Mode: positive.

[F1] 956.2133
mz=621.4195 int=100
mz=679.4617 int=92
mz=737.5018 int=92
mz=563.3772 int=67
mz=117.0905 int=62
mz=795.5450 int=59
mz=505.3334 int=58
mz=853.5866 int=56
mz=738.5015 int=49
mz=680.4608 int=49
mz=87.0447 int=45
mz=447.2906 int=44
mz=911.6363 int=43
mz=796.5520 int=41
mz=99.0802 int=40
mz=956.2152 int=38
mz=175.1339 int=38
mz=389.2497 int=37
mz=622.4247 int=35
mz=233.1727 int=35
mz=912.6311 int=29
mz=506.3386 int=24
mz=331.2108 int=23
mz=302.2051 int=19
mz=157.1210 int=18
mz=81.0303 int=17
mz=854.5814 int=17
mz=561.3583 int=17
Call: By mass alone: 87.0447 C4H7O2+. Retention 9.8 min.

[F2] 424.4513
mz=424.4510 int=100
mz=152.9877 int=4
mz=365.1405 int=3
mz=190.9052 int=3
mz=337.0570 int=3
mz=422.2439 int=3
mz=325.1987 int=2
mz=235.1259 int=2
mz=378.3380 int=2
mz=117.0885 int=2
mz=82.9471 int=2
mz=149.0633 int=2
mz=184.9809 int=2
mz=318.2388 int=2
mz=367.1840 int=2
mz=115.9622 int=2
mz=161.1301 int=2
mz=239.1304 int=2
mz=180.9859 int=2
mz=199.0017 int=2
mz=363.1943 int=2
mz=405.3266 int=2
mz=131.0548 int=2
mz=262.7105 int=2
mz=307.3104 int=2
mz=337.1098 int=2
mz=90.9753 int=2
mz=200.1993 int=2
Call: Best ion formula, uncertain: C28H58NO+. A better scan would help confirm this. Retention 9.9 min.

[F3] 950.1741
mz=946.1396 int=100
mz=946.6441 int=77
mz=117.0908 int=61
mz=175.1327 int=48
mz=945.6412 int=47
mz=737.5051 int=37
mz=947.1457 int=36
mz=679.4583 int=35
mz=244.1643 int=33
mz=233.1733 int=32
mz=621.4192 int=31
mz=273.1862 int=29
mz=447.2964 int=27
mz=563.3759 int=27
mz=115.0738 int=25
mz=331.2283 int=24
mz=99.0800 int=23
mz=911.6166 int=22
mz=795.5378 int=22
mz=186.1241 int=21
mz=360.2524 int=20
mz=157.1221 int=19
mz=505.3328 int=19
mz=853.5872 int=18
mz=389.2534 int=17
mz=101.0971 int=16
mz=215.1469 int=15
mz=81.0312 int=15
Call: Not annotated. Retention 9.7 min.

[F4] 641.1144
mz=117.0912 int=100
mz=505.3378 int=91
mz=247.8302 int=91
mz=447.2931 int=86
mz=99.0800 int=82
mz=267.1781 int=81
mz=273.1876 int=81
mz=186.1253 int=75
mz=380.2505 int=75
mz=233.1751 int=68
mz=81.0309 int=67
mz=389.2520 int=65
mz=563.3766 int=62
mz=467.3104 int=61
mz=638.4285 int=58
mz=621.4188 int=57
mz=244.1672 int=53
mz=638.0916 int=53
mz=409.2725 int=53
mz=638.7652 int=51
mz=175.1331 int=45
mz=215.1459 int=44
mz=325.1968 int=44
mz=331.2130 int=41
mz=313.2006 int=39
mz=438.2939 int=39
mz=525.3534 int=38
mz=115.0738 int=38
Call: Best ion formula, uncertain: C30H25O16+. A better scan would help confirm this. Much of the strong signal is not assigned to this ion. Retention 9.8 min.

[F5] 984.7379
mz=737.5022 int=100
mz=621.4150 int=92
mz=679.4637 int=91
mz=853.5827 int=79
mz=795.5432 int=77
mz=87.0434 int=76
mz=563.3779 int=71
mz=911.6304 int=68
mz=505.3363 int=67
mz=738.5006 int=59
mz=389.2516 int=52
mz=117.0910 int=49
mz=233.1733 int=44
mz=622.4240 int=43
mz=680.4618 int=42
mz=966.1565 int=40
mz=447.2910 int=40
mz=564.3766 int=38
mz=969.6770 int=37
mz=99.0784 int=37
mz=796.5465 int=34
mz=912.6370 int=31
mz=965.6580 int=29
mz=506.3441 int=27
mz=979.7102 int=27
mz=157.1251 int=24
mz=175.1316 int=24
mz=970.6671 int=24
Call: By mass alone: 117.0910 C6H13O2+, 87.0434 C4H7O2+. Retention 10.0 min.

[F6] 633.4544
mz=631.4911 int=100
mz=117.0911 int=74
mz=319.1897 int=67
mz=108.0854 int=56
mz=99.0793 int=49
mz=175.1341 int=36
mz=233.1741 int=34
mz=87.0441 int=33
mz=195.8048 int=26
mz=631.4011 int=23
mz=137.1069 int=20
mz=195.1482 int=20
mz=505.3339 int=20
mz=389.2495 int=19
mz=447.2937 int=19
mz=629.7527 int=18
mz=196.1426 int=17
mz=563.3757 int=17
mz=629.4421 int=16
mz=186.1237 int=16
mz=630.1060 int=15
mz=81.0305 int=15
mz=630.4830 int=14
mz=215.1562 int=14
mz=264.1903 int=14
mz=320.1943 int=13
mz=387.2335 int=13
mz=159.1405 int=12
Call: By mass alone: 137.1069 C8H13N2+, 117.0911 C6H13O2+, 87.0441 C4H7O2+. Retention 9.8 min.

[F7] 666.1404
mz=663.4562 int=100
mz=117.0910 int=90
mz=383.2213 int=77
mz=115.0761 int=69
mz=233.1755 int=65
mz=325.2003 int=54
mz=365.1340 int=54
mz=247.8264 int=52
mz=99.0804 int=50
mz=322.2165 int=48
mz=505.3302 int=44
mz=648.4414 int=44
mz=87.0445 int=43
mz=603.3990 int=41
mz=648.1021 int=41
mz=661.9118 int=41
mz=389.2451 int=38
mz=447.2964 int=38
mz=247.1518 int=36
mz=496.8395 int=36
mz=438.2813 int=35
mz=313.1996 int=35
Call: Likely inorganic or metal-containing ion. A better scan would help confirm this. Retention 9.9 min.

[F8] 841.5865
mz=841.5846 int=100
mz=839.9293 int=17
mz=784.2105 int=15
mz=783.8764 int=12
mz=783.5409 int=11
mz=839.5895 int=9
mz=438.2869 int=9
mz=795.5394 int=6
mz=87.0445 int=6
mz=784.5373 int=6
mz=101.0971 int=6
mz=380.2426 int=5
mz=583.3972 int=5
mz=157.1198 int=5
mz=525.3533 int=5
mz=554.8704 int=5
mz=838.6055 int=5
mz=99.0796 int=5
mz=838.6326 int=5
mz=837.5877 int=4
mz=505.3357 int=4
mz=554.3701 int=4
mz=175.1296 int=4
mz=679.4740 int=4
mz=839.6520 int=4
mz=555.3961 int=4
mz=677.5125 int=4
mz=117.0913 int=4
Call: By mass alone: 117.0913 C6H13O2+, 87.0445 C4H7O2+. Retention 9.8 min.

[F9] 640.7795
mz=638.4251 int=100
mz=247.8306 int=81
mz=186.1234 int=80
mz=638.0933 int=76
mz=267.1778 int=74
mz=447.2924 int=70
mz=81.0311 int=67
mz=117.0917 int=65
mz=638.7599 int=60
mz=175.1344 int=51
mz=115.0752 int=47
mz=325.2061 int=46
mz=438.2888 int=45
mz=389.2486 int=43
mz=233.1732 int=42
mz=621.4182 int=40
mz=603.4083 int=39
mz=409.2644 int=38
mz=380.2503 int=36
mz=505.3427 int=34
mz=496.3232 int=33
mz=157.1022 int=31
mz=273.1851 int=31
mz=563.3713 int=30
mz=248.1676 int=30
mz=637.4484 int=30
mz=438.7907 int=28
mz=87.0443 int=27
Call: By mass alone: 117.0917 C6H13O2+, 87.0443 C4H7O2+. Retention 9.7 min.

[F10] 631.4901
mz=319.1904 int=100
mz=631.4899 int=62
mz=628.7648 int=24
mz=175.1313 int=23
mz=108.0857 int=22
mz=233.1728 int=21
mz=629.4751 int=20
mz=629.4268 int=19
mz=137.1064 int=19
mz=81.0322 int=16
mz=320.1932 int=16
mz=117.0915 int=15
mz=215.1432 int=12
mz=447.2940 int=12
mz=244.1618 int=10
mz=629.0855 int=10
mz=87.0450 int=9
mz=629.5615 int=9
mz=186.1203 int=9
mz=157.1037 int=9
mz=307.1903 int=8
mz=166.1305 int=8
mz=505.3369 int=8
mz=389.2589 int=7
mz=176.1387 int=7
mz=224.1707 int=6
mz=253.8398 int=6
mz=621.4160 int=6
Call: By mass alone: 137.1064 C8H13N2+, 117.0915 C6H13O2+. Retention 9.8 min.

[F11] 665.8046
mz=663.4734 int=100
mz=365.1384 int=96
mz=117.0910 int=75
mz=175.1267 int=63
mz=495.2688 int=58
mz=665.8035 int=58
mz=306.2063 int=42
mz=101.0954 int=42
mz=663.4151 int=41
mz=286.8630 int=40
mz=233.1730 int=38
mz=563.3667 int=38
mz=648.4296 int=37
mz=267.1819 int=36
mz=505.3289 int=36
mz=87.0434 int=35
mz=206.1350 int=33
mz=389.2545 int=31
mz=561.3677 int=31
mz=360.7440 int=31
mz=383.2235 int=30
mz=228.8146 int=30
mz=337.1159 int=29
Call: Likely inorganic or metal-containing ion. A better scan would help confirm this. Retention 9.9 min.

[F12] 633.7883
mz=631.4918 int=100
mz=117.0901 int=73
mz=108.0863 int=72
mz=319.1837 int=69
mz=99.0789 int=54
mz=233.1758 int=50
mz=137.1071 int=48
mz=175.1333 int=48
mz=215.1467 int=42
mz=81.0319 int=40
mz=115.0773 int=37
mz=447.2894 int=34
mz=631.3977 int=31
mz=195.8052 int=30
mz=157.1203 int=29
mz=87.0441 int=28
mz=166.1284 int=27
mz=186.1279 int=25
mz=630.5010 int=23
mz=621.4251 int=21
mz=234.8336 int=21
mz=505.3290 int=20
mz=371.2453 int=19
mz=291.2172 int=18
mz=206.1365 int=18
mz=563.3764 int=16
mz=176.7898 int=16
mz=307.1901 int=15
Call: By mass alone: 137.1071 C8H13N2+, 87.0441 C4H7O2+. Retention 9.8 min.

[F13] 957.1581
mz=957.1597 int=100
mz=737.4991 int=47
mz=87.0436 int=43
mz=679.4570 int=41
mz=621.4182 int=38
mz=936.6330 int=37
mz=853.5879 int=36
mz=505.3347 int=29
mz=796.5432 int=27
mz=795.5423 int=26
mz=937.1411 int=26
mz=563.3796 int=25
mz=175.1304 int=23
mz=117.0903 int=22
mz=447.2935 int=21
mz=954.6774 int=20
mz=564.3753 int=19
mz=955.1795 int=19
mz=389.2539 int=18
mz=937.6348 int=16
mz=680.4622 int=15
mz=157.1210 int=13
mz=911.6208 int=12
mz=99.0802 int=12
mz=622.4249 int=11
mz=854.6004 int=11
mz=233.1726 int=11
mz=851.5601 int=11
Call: By mass alone: 87.0436 C4H7O2+. Retention 9.9 min.

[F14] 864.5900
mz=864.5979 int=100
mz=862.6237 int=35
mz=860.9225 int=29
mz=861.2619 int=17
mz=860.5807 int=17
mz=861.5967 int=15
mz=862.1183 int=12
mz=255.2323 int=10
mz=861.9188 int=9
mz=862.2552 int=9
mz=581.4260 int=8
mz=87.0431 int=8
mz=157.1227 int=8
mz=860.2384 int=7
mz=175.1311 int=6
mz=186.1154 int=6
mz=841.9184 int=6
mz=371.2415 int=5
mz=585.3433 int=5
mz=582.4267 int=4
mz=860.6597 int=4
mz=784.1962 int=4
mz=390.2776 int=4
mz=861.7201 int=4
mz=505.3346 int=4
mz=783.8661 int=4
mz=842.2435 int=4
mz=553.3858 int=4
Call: By mass alone: 157.1227 C9H17O2+, 87.0431 C4H7O2+. Retention 9.9 min.

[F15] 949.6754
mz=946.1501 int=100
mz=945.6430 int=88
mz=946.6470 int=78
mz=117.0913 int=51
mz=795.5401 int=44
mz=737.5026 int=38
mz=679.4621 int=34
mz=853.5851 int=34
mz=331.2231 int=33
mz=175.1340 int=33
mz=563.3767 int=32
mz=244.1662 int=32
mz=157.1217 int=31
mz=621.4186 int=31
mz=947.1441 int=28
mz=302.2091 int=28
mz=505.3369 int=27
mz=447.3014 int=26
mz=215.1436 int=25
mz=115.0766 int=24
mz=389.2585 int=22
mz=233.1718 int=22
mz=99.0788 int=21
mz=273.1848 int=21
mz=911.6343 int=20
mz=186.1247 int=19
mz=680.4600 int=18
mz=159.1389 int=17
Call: By mass alone: 117.0913 C6H13O2+. Retention 9.7 min.

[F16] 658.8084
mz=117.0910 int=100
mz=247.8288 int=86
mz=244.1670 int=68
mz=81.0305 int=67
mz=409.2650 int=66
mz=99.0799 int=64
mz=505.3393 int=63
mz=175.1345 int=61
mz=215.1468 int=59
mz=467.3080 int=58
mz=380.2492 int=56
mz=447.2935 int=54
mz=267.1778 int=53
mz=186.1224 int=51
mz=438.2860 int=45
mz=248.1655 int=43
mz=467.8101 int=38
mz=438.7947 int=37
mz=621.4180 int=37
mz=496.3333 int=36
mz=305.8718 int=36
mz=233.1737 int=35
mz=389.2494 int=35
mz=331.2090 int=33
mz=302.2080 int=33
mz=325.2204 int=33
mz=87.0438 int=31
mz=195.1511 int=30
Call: By mass alone: 117.0910 C6H13O2+, 87.0438 C4H7O2+. Retention 10.0 min.

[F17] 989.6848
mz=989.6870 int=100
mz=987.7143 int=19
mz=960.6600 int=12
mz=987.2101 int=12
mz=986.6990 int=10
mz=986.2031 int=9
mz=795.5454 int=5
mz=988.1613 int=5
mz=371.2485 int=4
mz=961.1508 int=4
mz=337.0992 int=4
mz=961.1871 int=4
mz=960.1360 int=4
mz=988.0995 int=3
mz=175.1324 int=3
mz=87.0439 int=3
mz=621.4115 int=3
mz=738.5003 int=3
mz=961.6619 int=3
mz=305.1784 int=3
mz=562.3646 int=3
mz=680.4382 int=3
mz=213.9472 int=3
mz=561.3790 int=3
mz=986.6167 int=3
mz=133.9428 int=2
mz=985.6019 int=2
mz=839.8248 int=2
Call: By mass alone: 87.0439 C4H7O2+. Retention 9.9 min.

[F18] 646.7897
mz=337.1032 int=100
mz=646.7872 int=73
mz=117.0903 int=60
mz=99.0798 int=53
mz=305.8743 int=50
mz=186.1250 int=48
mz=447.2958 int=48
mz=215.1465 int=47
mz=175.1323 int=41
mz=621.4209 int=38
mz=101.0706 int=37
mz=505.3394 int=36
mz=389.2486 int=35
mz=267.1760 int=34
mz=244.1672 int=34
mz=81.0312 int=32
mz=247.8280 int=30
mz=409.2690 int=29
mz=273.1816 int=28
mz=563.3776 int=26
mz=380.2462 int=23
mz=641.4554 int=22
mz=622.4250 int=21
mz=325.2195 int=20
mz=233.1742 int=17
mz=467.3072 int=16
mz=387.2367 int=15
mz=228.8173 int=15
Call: By mass alone: 101.0706 C4H9N2O+. Retention 9.7 min.

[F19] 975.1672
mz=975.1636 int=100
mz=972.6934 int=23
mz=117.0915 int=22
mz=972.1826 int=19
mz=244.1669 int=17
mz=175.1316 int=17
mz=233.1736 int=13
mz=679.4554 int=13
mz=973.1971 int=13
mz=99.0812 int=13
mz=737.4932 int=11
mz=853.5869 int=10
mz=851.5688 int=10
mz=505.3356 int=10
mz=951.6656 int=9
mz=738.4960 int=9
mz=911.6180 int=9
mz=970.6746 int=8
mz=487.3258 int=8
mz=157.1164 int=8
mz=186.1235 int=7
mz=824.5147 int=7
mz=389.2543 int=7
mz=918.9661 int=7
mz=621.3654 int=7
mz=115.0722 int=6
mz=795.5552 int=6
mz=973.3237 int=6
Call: By mass alone: 117.0915 C6H13O2+, 99.0812 C6H11O+. Retention 9.9 min.

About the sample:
Sample origin: Homo sapiens
Acquired on: maXis
Preparation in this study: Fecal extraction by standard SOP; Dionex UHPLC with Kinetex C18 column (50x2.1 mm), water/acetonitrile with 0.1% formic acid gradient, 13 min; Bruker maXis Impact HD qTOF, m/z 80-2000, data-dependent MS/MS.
This injection: material: feces
Dataset: Danone fermentation study
